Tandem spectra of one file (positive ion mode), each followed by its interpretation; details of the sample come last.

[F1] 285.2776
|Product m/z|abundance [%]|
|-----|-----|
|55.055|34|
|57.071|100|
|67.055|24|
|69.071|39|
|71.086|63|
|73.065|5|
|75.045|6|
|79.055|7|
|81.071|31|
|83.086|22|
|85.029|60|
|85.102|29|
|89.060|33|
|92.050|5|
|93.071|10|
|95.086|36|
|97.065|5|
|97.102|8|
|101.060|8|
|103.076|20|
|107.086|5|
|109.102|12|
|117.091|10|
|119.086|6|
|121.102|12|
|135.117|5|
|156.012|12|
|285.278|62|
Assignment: [M+H]+ of C18H36O2; a weak lead is stearic acid, CCCCCCCCCCCCCCCCCC(=O)O or something close to it. (p = 0.51). Observed at 0.0 min.
Possible structures for C18H36O2 [M+H]+ (probability): 51% stearic acid, CCCCCCCCCCCCCCCCCC(=O)O | 6% ethyl hexadecanoate, CCCCCCCCCCCCCCCC(=O)OCC | 43% something else
Peak formulas, by exact mass: 55.055 C4H7+ | 57.071 C4H9+ | 67.055 C5H7+ | 69.071 C5H9+ | 71.086 C5H11+ | 73.065 C4H9O+ | 75.045 C3H7O2+ | 79.055 C6H7+ | 81.071 C6H9+ | 83.086 C6H11+ | 85.102 C6H13+ | 93.071 C7H9+ | 95.086 C7H11+ | 97.065 C6H9O+ | 97.102 C7H13+ | 101.060 C5H9O2+ | 103.076 C5H11O2+ | 107.086 C8H11+ | 109.102 C8H13+ | 117.091 C6H13O2+ | 121.102 C9H13+ | 135.117 C10H15+ | 285.278 precursor

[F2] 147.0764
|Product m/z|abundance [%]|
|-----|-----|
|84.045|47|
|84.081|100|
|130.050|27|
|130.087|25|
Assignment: Ion formula C5H11N2O3+; adduct and structure open. Observed at 0.3 min.

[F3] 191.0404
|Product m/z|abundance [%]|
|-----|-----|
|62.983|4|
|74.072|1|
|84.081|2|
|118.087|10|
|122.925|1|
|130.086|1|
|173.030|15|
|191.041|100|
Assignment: Losses from the precursor: H2O to 173.030. No formula scored well. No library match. Observed at 0.3 min.

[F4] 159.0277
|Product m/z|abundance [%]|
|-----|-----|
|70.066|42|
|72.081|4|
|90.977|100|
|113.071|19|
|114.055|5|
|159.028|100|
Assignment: No formula scored well. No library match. Observed at 0.3 min.

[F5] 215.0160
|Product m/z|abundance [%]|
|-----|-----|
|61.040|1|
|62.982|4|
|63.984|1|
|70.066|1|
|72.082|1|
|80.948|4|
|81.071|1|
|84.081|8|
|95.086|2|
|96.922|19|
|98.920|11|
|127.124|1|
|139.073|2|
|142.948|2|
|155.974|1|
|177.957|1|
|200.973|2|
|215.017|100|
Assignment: Likely inorganic or metal-containing ion. (p = 0.80). Observed at 0.4 min.

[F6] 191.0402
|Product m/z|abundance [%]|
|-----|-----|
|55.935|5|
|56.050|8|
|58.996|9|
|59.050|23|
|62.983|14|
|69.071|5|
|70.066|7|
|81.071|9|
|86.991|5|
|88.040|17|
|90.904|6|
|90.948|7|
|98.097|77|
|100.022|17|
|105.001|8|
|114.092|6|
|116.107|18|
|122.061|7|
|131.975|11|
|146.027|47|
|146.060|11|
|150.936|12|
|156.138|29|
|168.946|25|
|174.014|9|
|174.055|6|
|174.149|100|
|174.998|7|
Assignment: No formula scored well. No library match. Observed at 0.4 min.

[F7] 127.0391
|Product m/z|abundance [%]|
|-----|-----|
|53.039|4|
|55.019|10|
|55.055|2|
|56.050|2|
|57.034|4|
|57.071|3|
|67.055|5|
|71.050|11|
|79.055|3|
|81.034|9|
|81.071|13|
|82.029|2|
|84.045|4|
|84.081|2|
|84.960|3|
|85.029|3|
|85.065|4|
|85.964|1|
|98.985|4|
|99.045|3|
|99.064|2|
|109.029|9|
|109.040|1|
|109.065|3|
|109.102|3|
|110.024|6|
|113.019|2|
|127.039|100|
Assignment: Losses from the precursor: H2O to 109.029, CO to 99.045, CH2O2 to 81.034, C2H2O3 to 53.039. Small ions: 109.029 C6H5O2+, 99.045 C5H7O2+, 85.029 C4H5O2+, 82.029 C4H4NO+, 81.034 C5H5O+, 79.055 C6H7+, 71.050 C4H7O+, 67.055 C5H7+, 57.034 C3H5O+, 55.055 C4H7+, 55.019 C3H3O+, 53.039 C4H5+. No formula scored well. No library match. Observed at 0.5 min.

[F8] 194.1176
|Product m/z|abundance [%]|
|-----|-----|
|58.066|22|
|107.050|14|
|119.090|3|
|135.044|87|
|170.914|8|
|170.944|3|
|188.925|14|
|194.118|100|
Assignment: C11H16NO2+; most likely C11H16NO2 as [M]+. No structure assigned. (p = 0.85). Observed at 0.5 min.
Possible structures for C11H16NO2 [M]+ (probability): 57% (4-carboxyphenyl)methyl-trimethylazanium, C[N+](C)(C)Cc1ccc(C(=O)O)cc1 | 6% (3-carboxyphenyl)methyl-trimethylazanium, C[N+](C)(C)Cc1cccc(C(=O)O)c1 | 37% something else
Peak formulas, by exact mass: 58.066 C3H8N+ | 107.050 C7H7O+ (C4H9NO lost) | 135.044 C8H7O2+ (C3H9N lost) | 194.118 precursor

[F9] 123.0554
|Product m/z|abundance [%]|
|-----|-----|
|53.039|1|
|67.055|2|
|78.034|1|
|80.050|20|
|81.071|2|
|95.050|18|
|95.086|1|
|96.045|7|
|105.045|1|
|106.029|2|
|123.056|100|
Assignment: [M+H]+ of C6H6N2O; a weak lead is Nicotinamide, NC(=O)c1cccnc1 or something close to it. (p = 0.68). Observed at 0.5 min.
Possible structures for C6H6N2O [M+H]+ (probability): 48% Nicotinamide, NC(=O)c1cccnc1 | 52% something else
Peak formulas, by exact mass: 53.039 C4H5+ (C2H2N2O lost) | 67.055 C5H7+ (CN2O lost) | 80.050 C5H6N+ (HNCO lost) | 96.045 C5H6NO+ (HCN lost) | 106.029 C6H4NO+ (NH3 lost) | 123.056 precursor

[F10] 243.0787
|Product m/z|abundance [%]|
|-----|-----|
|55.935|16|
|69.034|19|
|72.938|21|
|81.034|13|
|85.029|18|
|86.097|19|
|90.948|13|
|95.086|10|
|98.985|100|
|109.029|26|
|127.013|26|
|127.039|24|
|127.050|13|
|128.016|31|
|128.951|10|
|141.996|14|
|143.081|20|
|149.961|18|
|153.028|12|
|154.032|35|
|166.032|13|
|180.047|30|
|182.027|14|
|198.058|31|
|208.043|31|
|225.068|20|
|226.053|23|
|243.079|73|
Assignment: Likely iron adduct ion: FeC9H19N2O2+. A better scan would help confirm this. (p = 0.84). Observed at 0.5 min.

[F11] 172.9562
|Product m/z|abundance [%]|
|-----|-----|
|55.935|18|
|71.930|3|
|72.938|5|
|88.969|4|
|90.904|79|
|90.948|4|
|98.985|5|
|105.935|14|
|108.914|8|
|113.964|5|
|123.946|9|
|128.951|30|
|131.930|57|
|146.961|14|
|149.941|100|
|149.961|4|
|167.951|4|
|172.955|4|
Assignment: Likely inorganic or metal-containing ion. (p = 0.80). Observed at 0.5 min.

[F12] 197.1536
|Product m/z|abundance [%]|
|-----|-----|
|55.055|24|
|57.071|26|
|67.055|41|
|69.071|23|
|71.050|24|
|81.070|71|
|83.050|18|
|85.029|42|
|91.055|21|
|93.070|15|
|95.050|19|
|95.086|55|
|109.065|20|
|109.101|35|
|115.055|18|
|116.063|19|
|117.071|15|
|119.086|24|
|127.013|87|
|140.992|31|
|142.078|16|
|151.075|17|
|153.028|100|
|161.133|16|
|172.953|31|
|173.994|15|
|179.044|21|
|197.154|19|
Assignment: Ion formula C12H21O2+; adduct and structure open. (p = 0.94). Observed at 0.6 min.
Peak formulas, by exact mass: 55.055 C4H7+ | 57.071 C4H9+ | 67.055 C5H7+ | 69.071 C5H9+ | 71.050 C4H7O+ | 81.070 C6H9+ | 83.050 C5H7O+ | 85.029 C4H5O2+ | 91.055 C7H7+ | 93.070 C7H9+ | 95.050 C6H7O+ | 95.086 C7H11+ | 109.065 C7H9O+ (C5H12O lost) | 109.101 C8H13+ (C4H8O2 lost) | 117.071 C9H9+ (C3H12O2 lost) | 119.086 C9H11+ (C3H10O2 lost) | 161.133 C12H17+ (2 H2O lost) | 197.154 precursor

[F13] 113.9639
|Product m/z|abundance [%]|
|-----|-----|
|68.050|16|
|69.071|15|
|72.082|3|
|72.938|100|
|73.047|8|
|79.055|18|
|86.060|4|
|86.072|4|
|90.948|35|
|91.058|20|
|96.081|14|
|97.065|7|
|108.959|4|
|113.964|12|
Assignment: Likely iron adduct ion: FeC2H4NO+. (p = 0.97). Observed at 0.6 min.

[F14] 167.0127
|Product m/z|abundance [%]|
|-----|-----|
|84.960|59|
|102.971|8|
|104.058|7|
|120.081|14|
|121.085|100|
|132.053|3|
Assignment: Likely inorganic or metal-containing ion. A better scan would help confirm this. (p = 0.78). Observed at 0.6 min.

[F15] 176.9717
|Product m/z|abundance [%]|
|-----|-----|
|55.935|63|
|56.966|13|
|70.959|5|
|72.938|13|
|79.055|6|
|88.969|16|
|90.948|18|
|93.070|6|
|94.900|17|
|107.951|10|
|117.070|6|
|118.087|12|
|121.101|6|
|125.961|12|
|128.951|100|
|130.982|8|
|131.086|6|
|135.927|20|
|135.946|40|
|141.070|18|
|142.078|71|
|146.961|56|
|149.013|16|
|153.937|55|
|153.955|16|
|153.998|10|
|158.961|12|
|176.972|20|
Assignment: Likely inorganic or metal-containing ion. (p = 0.80). Observed at 0.6 min.

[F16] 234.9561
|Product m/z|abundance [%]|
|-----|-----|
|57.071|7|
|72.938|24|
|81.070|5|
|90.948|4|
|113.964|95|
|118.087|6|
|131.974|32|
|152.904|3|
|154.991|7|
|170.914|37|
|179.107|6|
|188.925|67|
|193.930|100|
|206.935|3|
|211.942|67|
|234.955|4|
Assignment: Likely inorganic or metal-containing ion. (p = 0.80). Observed at 0.6 min.

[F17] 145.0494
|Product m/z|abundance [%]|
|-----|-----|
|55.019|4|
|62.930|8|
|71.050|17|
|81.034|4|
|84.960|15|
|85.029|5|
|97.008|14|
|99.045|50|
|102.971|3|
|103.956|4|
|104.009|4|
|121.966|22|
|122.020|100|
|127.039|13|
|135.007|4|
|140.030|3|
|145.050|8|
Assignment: Ion formula C6H9O4+; adduct and structure open. Much of the strong signal is not assigned to this ion. Observed at 0.6 min.

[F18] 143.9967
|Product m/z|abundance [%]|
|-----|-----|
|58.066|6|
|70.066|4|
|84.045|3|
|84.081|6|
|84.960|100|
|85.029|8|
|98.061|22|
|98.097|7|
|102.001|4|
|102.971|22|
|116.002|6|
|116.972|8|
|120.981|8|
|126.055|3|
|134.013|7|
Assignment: Likely inorganic or metal-containing ion. (p = 0.80). Observed at 0.6 min.

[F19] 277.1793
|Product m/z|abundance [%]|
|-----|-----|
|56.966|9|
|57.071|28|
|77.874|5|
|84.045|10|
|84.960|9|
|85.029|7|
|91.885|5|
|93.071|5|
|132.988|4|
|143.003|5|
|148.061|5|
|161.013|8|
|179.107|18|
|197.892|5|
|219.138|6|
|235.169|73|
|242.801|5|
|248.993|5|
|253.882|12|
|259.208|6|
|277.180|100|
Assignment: Ion formula C17H25O3+; adduct and structure open. A better scan would help confirm this. (p = 0.92). Observed at 0.7 min.
Peak formulas, by exact mass: 57.071 C4H9+ | 85.029 C4H5O2+ | 93.071 C7H9+ | 179.107 C11H15O2+ (C6H10O lost) | 219.138 C14H19O2+ (C3H6O lost) | 235.169 C15H23O2+ (C2H2O lost) | 277.180 precursor

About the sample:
Species: Mus musculus
Instrument: Q Exactive Plus
Study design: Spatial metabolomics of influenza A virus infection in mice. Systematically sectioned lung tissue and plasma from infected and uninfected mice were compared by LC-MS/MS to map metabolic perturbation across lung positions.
Sample: extract: methanol-water then dichloromethane-methanol; method: C8 reverse phase, positive polarity, ddMS2, Q Exactive Plus; health: healthy; material: plasma; treatment: uninfected control; latitude and longitude as deposited: 35.19 N, 97.44 W
Dataset: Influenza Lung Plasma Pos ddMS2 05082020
